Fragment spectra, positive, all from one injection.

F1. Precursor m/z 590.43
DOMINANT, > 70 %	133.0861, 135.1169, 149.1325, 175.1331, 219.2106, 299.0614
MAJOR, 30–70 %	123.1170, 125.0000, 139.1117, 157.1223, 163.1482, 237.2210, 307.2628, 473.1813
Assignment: Small ions: 163.1482 C12H19+, 149.1325 C11H17+, 135.1169 C10H15+, 123.1170 C9H15+. No confident formula. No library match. Elutes at 2192 s.

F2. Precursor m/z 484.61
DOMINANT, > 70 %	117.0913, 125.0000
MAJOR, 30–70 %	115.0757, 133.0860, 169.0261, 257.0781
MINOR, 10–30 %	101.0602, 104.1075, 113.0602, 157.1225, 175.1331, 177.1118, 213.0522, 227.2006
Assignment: Small ions: 117.0913 C6H13O2+, 115.0757 C6H11O2+, 113.0602 C6H9O2+, 104.1075 C5H14NO+, 101.0602 C5H9O2+. No confident formula. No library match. Elutes at 2192 s.

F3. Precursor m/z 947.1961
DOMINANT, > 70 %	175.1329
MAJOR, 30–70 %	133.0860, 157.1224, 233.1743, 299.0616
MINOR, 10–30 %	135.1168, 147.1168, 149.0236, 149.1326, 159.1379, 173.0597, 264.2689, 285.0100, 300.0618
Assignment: Small ions: 149.1326 C11H17+, 135.1168 C10H15+. No confident formula. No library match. Elutes at 2192 s.

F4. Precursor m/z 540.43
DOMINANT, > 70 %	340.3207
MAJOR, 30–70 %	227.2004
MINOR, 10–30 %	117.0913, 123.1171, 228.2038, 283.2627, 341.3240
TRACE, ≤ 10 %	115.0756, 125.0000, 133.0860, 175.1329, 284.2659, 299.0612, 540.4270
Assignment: Small ions: 123.1171 C9H15+, 117.0913 C6H13O2+, 115.0756 C6H11O2+. No confident formula. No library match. Elutes at 2194 s.

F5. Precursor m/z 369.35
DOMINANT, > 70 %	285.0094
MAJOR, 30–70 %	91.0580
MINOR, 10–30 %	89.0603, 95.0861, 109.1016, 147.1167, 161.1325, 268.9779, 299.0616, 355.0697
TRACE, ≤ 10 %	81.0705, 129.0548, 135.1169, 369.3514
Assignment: Small ions: 135.1169 C10H15+, 109.1016 C8H13+, 95.0861 C7H11+, 89.0603 C4H9O2+, 81.0705 C6H9+. No confident formula. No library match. Elutes at 2196 s.

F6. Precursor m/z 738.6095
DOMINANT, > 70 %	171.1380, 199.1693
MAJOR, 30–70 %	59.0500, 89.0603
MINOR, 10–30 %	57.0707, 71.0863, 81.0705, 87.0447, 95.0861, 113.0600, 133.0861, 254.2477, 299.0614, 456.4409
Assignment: Small ions: 113.0600 C6H9O2+, 95.0861 C7H11+, 89.0603 C4H9O2+, 87.0447 C4H7O2+, 81.0705 C6H9+, 71.0863 C5H11+, 59.0500 C3H7O+, 57.0707 C4H9+. No confident formula. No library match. Elutes at 2196 s.

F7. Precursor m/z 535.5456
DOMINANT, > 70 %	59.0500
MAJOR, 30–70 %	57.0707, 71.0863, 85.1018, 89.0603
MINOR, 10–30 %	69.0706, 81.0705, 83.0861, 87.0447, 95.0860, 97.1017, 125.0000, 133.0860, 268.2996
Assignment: Small ions: 97.1017 C7H13+, 95.0860 C7H11+, 89.0603 C4H9O2+, 87.0447 C4H7O2+, 85.1018 C6H13+, 83.0861 C6H11+, 81.0705 C6H9+, 71.0863 C5H11+, 69.0706 C5H9+, 59.0500 C3H7O+, 57.0707 C4H9+. No confident formula. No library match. Elutes at 2199 s.

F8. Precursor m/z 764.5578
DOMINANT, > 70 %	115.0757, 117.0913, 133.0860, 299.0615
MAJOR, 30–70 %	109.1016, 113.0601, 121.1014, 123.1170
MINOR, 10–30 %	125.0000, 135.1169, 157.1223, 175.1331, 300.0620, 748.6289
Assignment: Small ions: 135.1169 C10H15+, 123.1170 C9H15+, 121.1014 C9H13+, 117.0913 C6H13O2+, 115.0757 C6H11O2+, 113.0601 C6H9O2+, 109.1016 C8H13+. No confident formula. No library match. Elutes at 2199 s.

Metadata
Source: Theonella swinhoei
Mass spectrometer: Q Exactive
Preparation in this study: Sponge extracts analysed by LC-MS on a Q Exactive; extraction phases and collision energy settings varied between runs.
Study: Theonella swinhoei (white chemotype)
Accession: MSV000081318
